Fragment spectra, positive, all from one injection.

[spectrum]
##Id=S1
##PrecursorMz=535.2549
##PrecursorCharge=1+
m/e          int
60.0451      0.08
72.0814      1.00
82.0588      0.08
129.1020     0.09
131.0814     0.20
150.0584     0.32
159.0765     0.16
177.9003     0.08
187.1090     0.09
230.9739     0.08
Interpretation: By mass alone: 159.0765 C6H11N2O3+, 72.0814 C4H10N+. RT 152 s.

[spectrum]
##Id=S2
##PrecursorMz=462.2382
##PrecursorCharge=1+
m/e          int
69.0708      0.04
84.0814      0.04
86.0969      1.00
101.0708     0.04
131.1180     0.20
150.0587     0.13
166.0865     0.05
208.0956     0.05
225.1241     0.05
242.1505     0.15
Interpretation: By mass alone: 131.1180 C6H15N2O+, 86.0969 C5H12N+. Possible markers: 86.0969 (leucine or isoleucine immonium). Ranked ion formulas (unconfirmed): C27H32N3O4+ 0.31. RT 144 s.

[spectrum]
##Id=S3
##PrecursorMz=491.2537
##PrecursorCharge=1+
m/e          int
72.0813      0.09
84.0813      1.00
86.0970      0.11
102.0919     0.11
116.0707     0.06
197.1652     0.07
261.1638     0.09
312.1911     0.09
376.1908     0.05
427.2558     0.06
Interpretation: By mass alone: 116.0707 C5H10NO2+, 102.0919 C5H12NO+, 86.0970 C5H12N+, 84.0813 C5H10N+, 72.0813 C4H10N+. Possible markers: 84.0813 (lysine or pipecolate immonium). RT 138 s.

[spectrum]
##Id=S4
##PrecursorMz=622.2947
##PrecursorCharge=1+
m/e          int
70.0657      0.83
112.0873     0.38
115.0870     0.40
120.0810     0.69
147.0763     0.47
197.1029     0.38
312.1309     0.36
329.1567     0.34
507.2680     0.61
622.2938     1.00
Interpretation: By mass alone: 120.0810 C8H10N+, 115.0870 C5H11N2O+, 112.0873 C5H10N3+, 70.0657 C4H8N+. Possible markers: 120.0810 (phenylalanine immonium), 70.0657 (proline immonium). RT 121 s.

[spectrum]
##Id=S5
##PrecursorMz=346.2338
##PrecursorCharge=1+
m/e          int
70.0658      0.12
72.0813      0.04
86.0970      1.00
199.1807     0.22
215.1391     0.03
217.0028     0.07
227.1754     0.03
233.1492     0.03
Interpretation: [M+H]+ of C16H31N3O5; a weak lead is Leu-Leu-Thr, CC(C)CC(N)C(=O)NC(CC(C)C)C(=O)NC(C(=O)O)C(C)O or something close to it. Class: Polypeptides. RT 120 s.
Assigned peaks: 199.1807 C11H23N2O+; 86.0970 C5H12N+; 72.0813 C4H10N+; 70.0658 C4H8N+

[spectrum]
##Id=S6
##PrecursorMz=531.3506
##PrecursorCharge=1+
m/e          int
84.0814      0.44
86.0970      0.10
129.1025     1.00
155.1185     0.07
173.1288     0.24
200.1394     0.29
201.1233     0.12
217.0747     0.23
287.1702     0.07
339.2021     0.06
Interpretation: By mass alone: 173.1288 C8H17N2O2+, 155.1185 C8H15N2O+, 129.1025 C6H13N2O+, 86.0970 C5H12N+, 84.0814 C5H10N+. Possible markers: 84.0814 (lysine or pipecolate immonium). RT 154 s.

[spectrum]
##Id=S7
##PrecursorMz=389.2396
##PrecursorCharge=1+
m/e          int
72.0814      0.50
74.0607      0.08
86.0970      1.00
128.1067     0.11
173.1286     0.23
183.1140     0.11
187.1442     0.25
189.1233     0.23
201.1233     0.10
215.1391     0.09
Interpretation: Likely formula C17H32N4O6 ([M+H]+, ion C17H33N4O6+). Class: Polypeptides. RT 138 s.
Assigned peaks: 215.1391 C10H19N2O3+; 201.1233 C9H17N2O3+; 189.1233 C8H17N2O3+; 187.1442 C9H19N2O2+; 183.1140 C9H15N2O2+; 173.1286 C8H17N2O2+; 128.1067 C7H14NO+; 86.0970 C5H12N+; 74.0607 C3H8NO+; 72.0814 C4H10N+

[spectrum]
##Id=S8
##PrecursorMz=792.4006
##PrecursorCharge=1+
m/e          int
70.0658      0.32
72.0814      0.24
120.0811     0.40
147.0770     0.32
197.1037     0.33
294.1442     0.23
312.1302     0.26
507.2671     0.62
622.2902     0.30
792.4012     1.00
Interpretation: By mass alone: 147.0770 C5H11N2O3+, 120.0811 C8H10N+, 72.0814 C4H10N+, 70.0658 C4H8N+. Possible markers: 120.0811 (phenylalanine immonium), 70.0658 (proline immonium). RT 123 s.

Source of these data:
Organism: Chlorogloeopsis fritschii PCC 6912
Instrument: Q Exactive HF
Study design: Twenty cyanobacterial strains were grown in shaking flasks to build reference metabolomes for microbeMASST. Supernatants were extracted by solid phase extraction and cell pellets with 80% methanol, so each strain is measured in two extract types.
Sample: extract: solid phase extraction; material: culture supernatant; setting: shaking flask culture
Study: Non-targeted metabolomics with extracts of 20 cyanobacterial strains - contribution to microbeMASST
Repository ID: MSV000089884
